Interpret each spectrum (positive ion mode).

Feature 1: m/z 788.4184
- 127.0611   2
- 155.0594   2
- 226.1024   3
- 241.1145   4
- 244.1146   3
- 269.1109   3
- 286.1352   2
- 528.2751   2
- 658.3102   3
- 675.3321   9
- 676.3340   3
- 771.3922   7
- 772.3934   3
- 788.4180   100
Neutral losses: NH3 to 771.3922. tR 2.6 min.

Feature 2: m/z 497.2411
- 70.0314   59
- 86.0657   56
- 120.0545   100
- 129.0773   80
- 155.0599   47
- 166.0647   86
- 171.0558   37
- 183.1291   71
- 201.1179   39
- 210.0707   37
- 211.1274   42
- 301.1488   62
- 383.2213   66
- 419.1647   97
Unknown. tR 2.8 min.

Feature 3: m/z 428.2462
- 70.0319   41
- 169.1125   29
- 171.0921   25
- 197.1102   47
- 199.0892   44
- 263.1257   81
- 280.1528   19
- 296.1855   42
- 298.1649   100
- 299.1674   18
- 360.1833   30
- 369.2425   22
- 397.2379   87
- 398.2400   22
Neutral losses: C5H8 to 360.1833. By mass alone: 171.0921 C11H11N2+. tR 3.3 min.

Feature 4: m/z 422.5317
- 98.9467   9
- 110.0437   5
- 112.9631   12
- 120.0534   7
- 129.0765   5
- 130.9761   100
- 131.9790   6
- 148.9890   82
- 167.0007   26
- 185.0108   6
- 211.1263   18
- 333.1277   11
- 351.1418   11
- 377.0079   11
Likely inorganic or metal-containing ion. tR 4.3 min.

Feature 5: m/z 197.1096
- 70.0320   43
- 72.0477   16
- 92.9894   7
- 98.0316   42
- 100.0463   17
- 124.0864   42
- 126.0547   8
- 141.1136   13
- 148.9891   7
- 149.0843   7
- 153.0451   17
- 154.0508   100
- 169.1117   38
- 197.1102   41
Not annotated. tR 4.5 min.

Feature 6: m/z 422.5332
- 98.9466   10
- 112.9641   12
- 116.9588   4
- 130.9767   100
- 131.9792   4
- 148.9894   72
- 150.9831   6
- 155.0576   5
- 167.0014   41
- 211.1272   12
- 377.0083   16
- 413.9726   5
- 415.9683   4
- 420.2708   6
Likely inorganic or metal-containing ion. tR 4.9 min.

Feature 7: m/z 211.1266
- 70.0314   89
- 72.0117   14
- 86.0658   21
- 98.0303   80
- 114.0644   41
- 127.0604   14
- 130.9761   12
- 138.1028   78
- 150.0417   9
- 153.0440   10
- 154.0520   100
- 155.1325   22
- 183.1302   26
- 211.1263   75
Neutral losses: CO to 183.1302. tR 5.1 min.

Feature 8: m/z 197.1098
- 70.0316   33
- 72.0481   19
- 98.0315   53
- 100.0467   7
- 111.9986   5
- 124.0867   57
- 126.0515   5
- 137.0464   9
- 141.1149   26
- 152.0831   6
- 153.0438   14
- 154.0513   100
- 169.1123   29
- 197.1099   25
Unknown. tR 5.2 min.

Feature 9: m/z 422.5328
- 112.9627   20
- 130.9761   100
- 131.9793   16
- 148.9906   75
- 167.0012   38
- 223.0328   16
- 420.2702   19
Likely inorganic or metal-containing ion. tR 5.5 min.

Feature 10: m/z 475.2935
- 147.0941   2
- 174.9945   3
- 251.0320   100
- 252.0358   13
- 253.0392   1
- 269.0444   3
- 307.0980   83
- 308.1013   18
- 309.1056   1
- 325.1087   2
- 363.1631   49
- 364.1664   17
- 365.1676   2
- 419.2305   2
Best ion formula, uncertain: C26H35N8O+. Another ion of the same compound would help confirm this. Much of the strong signal is not assigned to this ion. tR 5.7 min.

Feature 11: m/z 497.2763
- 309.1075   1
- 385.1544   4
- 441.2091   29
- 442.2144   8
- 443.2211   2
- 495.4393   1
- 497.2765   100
Best ion formula, uncertain: C26H34N8NaO+. A better scan would help confirm this. tR 5.7 min.

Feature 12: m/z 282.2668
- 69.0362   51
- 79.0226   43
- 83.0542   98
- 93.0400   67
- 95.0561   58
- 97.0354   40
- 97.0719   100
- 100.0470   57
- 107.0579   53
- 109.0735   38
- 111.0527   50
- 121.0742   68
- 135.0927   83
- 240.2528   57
No confident match or formula. tR 6.0 min.

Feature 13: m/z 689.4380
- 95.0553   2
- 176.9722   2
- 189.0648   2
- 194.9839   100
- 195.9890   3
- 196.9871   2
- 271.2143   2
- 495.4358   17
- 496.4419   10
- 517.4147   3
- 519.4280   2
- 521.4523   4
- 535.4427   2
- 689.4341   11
Best ion formula, uncertain: C34H67NaO10P+. tR 6.1 min.
Fragment ions: m/z 521.4523 C31H62NaO4+ loss of C3H5O6P; m/z 689.4341 C34H67NaO10P+ (precursor)

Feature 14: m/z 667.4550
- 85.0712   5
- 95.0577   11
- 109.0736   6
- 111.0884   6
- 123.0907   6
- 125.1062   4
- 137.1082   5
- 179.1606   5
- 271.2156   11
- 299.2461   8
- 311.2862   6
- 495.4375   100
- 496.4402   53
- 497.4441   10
Best ion formula, uncertain: C34H68O10P+. A better scan would help confirm this. tR 6.1 min.

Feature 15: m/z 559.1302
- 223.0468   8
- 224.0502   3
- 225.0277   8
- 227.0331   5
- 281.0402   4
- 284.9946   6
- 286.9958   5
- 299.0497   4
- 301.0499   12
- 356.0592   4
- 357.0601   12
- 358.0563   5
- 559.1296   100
Best ion formula, uncertain: C26H25ClN6NaO3S+. A better scan would help confirm this. tR 6.2 min.
Candidates for C26H25ClN6O3S [M+Na]+, with the chance of each: 8% N#CCCN(C1CCCC1)S(=O)(=O)c1ccc(Nc2ncc3c(n2)-c2ccc(Cl)cc2NC(=O)C3)cc1; 3% [C-]#[N+]CCN(C1CCCC1)S(=O)(=O)c1ccc(Nc2ncc3c(n2)-c2ccc(Cl)cc2NC(=O)C3)cc1; 89% something else

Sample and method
Species: Staphylococcus sp.
Mass spectrometer: impact HD
Study design: Bacterial and fungal isolates from healthy human skin were grown in TSB and their culture extracts profiled by LC-MS/MS. The dataset is a metabolomic resource of individual isolates, with internal QC runs and no designed comparison groups.
Material: culture extract of skin isolate
Setting: human skin isolate
Medium: TSB
Extract: SPE HLB, 100% MeOH elution
Dataset: Human Skin Microbiome Isolates
Repository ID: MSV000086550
